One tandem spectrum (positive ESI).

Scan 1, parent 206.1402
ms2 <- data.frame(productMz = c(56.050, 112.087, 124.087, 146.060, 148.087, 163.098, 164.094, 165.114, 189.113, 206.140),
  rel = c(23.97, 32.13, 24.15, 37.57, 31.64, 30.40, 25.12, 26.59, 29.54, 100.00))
The ion is C10H16N5+. This scan alone may not settle the call. Elutes at 285 s.

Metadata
Species: Mus musculus
Mass spectrometer: Q Exactive
Time: 89 days post infection
Material: large intestine tissue
Treatment: Trypanosoma cruzi infection
Health: Chagas disease
Setting: 5 cm from anus
Method: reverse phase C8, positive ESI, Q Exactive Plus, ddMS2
Dataset: Mice GIMap Large-Intestine Positive
